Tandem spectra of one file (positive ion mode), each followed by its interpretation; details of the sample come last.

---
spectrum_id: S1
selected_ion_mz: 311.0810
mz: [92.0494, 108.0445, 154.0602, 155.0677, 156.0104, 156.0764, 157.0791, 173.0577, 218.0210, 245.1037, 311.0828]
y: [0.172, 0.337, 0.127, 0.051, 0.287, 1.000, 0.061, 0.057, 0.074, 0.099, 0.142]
annotation: ["C6H6N+ from *c1ccc(N)cc1", "C6H6NO+", "C6H8N3O2+ from *Nc1cc(OC)nc(OC)n1", null, "C6H6NO2S+ from *S(=O)(=O)c1ccc(N)cc1", "C6H10N3O2+ from *Nc1cc(OC)nc(OC)n1", null, null, "C6H8N3O4S+ from *S(=O)(=O)Nc1cc(OC)nc(OC)n1", "C12H13N4O2+", "precursor"]
ID: [M+H]+ of C12H14N4O4S, probably Sulfadimethoxine, COc1cc(NS(=O)(=O)c2ccc(N)cc2)nc(OC)n1. Class: Benzene and substituted derivatives. tR 228 s.
Chance of each structure for C12H14N4O4S [M+H]+: Sulfadimethoxine, COc1cc(NS(=O)(=O)c2ccc(N)cc2)nc(OC)n1 0.79 | sulphamoprine, COc1cc(OC)nc(NS(=O)(=O)c2ccc(N)cc2)n1 0.09 | Sulfadoxine, COc1ncnc(NS(=O)(=O)c2ccc(N)cc2)c1OC 0.05 | none of these 0.07

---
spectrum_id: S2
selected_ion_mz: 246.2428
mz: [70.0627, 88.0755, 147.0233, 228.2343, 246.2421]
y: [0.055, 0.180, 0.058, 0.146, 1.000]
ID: The ion is C14H32NO2+. tR 269 s.

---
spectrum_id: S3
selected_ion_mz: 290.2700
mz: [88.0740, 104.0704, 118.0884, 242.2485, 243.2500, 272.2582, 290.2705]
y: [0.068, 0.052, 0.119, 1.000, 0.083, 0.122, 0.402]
annotation: ["C4H10NO+", "C4H10NO2+", null, "C15H32NO+", null, "C16H34NO2+", "precursor"]
ID: Ion C16H36NO3+, likely [M+H]+ of C16H35NO3; structure open. Class: Organonitrogen compounds. tR 317 s.
Chance of each structure for C16H35NO3 [M+H]+: N,N-bis(2-hydroxyethyl)dodecan-1-amine oxide, CCCCCCCCCCCC[N+]([O-])(CCO)CCO 0.46 | none of these 0.54

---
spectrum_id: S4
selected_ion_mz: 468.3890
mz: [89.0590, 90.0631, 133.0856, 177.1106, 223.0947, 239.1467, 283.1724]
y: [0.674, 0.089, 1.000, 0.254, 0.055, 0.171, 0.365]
annotation: [null, null, null, null, null, "C10H23O6+", "C12H27O7+"]
ID: Ion C24H54NO7+, likely [M+NH4]+ of C24H50O7; structure open. Class: Organooxygen compounds. tR 427 s.
Chance of each structure for C24H50O7 [M+NH4]+: Hexaethylene glycol monododecyl ether, CCCCCCCCCCCCOCCOCCOCCOCCOCCOCCO 0.38 | CCCCCCCCCCC(C)OCCOCCOCCOCCOCCOCCO (in silico) 0.05 | none of these 0.57

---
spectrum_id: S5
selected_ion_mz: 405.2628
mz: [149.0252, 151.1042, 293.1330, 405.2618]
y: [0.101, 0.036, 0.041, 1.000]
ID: The ion is C22H38NaO5+. Another ion of the same compound would help confirm this. tR 454 s.

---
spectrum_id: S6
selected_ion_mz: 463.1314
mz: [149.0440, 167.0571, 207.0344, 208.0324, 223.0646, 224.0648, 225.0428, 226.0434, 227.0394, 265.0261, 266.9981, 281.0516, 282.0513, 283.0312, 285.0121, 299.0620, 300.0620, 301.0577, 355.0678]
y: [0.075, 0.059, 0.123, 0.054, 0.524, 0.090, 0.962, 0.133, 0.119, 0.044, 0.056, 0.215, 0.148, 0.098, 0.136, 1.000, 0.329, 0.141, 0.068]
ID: Formula: undetermined. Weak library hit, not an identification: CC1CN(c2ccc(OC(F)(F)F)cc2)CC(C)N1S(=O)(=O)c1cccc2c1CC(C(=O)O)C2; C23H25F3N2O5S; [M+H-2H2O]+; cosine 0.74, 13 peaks. tR 457 s.

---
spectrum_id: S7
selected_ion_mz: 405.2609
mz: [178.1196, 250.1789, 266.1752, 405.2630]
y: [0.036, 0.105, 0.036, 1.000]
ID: Tentatively Unoprostone, CCCCCCCC(=O)CCC1C(O)CC(O)C1CC=CCCCC(=O)O (C22H38O5, [M+Na]+). A better scan would help confirm this. tR 496 s.
Chance of each structure for C22H38O5 [M+Na]+: Unoprostone, CCCCCCCC(=O)CCC1C(O)CC(O)C1CC=CCCCC(=O)O 0.59 | 14-F2-dihomo-IsoP, CCCCCC=CCC(O)C=CC1C(O)CC(O)C1CCCCCC(=O)O 0.07 | none of these 0.34

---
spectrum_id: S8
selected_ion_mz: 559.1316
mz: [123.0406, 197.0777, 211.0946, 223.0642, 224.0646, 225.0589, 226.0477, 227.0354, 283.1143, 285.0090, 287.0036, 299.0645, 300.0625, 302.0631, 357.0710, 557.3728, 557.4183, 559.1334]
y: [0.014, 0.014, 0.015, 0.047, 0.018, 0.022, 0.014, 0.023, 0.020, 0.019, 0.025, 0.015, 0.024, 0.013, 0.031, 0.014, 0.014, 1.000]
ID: Reads as siloxane background ion. A better scan would help confirm this. tR 497 s.

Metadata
Acquired on: maXis
Study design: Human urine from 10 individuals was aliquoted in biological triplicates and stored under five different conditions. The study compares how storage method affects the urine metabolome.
Run type: blank
Study: Urine Storage Study 5.16.22
Tags: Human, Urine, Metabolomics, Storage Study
